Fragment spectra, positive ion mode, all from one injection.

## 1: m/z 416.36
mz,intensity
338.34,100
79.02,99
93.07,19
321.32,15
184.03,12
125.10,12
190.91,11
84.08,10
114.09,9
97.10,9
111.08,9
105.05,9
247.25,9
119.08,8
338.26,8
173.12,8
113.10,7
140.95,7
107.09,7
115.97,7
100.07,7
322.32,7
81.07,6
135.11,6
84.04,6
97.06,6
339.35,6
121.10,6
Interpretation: Ion formula probably C27H46NO2+. A better scan would help confirm this. RT = 320 s

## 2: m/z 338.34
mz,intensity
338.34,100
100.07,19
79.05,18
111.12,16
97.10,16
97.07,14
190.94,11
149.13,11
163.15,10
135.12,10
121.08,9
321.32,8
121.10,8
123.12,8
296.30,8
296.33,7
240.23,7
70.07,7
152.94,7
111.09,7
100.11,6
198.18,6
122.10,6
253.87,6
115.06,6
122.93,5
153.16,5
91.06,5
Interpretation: Ion formula probably C22H44NO+. RT = 321 s

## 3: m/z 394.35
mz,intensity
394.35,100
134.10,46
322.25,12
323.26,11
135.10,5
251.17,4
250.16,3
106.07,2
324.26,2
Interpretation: Likely DODPA, CC(C)(C)CC(C)(C)c1ccc(Nc2ccc(C(C)(C)CC(C)(C)C)cc2)cc1 (C28H43N, [M+H]+). Class: Benzene and substituted derivatives. Estimated probability 0.70. RT = 340 s.
Structure candidates for C28H43N [M+H]+, most likely first: DODPA, CC(C)(C)CC(C)(C)c1ccc(Nc2ccc(C(C)(C)CC(C)(C)C)cc2)cc1: 0.70; CCCCCC(C)(C)c1ccc(Nc2ccc(C(C)(C)CCCCC)cc2)cc1: 0.12; CCC(C)(C)C(C)(C)c1ccc(Nc2ccc(C(C)(C)C(C)(C)CC)cc2)cc1: 0.04; something else: 0.14

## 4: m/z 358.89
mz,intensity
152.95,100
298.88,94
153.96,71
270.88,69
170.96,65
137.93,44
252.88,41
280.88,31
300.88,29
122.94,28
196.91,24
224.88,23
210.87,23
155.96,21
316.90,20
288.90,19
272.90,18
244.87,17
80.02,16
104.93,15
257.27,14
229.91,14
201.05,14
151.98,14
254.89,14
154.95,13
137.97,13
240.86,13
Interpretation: Likely inorganic or metal-containing ion. A better scan would help confirm this. Estimated probability 0.74. RT = 347 s

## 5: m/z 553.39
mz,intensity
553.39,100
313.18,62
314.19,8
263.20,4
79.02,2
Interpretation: Ion formula probably C30H58NaO5S+. Estimated probability 0.67. RT = 349 s.
Structure candidates for C30H58O5S [M+Na]+, most likely first: Didodecyl 3,3'-sulphinylbispropionate, CCCCCCCCCCCCOC(=O)CC[S+]([O-])CCC(=O)OCCCCCCCCCCCC: 0.35; something else: 0.65

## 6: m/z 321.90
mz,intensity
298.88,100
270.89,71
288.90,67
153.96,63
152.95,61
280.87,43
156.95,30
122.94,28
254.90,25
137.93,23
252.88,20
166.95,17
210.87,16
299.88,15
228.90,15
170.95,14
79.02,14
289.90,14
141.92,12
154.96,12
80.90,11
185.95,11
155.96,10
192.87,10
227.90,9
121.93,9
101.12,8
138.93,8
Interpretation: Likely inorganic or metal-containing ion. Estimated probability 0.80. RT = 360 s

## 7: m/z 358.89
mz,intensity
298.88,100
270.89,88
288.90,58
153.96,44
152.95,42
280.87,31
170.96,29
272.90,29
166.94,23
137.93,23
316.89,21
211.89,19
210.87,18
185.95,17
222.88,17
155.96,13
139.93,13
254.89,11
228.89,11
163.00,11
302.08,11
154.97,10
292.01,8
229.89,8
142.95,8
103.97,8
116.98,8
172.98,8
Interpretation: Likely inorganic or metal-containing ion. A better scan would help confirm this. Estimated probability 0.74. RT = 383 s

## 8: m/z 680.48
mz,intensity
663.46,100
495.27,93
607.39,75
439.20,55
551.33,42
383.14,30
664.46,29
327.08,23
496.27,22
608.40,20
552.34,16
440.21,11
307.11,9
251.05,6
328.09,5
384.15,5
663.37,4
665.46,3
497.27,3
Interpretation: Likely Tris(2,4-di-tert-butylphenyl)phosphate, CC(C)(C)c1ccc(OP(=O)(Oc2ccc(C(C)(C)C)cc2C(C)(C)C)Oc2ccc(C(C)(C)C)cc2C(C)(C)C)c(C(C)(C)C)c1 (C42H63O4P, [M+NH4]+). Class: Organic phosphoric acids and derivatives. Estimated probability 0.85. RT = 413 s.
Structure candidates for C42H63O4P [M+NH4]+, most likely first: Tris(2,4-di-tert-butylphenyl)phosphate, CC(C)(C)c1ccc(OP(=O)(Oc2ccc(C(C)(C)C)cc2C(C)(C)C)Oc2ccc(C(C)(C)C)cc2C(C)(C)C)c(C(C)(C)C)c1: 0.85; something else: 0.15

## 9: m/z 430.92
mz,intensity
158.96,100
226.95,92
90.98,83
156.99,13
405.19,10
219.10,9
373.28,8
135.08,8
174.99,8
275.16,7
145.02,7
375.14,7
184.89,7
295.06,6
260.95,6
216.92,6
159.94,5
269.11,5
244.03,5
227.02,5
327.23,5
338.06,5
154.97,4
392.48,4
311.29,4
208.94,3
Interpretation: Likely inorganic or metal-containing ion. Estimated probability 0.80. RT = 430 s

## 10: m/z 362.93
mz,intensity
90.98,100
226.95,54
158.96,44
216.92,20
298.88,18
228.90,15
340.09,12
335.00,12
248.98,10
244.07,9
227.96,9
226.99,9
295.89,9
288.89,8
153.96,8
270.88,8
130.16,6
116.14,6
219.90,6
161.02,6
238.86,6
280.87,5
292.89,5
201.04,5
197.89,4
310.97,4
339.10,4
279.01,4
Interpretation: Likely inorganic or metal-containing ion. A better scan would help confirm this. Estimated probability 0.67. RT = 431 s

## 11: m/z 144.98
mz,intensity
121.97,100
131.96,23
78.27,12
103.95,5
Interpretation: Likely chromium adduct ion: CrC2H7NO3+. Estimated probability 0.86. RT = 439 s

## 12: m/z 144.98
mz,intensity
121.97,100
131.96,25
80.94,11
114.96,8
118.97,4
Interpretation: Likely chromium adduct ion: CrC2H7NO3+. A better scan would help confirm this. Estimated probability 0.62. RT = 452 s

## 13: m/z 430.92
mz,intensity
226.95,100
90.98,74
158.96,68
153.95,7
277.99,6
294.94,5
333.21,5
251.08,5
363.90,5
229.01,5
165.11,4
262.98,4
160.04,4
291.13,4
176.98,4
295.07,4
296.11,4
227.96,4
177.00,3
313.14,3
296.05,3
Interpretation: Likely inorganic or metal-containing ion. Estimated probability 0.80. RT = 455 s

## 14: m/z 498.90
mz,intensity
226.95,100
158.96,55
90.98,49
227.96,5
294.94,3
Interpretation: Likely salt cluster ion: C7H3O10F6Na6+. Estimated probability 0.96. RT = 463 s

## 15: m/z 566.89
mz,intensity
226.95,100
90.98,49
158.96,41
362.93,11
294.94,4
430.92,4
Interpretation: Likely inorganic or metal-containing ion. Estimated probability 0.80. RT = 470 s

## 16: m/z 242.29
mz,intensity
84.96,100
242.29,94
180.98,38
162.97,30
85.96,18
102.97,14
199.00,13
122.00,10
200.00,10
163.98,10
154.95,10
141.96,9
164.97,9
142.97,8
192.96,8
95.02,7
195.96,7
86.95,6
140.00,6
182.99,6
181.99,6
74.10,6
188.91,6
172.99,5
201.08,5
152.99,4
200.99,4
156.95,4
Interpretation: The ion is C16H36N+. A better scan would help confirm this. RT = 471 s

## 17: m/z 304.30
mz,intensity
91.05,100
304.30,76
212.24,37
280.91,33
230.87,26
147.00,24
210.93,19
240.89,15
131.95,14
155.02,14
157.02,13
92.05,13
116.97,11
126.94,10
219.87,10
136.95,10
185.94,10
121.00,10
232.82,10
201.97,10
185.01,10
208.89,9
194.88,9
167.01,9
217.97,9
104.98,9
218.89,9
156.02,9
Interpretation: Ion formula probably C21H38N+. A better scan would help confirm this. RT = 471 s

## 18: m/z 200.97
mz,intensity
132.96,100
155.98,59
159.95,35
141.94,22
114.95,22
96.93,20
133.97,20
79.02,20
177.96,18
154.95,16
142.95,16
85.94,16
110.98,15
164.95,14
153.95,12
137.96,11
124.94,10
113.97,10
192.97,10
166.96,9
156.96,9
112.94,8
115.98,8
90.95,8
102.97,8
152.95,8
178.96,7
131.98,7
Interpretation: Likely inorganic or metal-containing ion. A better scan would help confirm this. Estimated probability 0.78. RT = 471 s

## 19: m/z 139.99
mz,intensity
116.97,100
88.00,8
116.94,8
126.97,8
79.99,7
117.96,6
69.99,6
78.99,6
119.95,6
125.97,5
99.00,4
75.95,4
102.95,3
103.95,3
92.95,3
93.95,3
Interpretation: Likely inorganic or metal-containing ion. Estimated probability 0.80. RT = 472 s

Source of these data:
Instrument: Maxis II HD Bruker q-TOF
This injection: run type: standard
Data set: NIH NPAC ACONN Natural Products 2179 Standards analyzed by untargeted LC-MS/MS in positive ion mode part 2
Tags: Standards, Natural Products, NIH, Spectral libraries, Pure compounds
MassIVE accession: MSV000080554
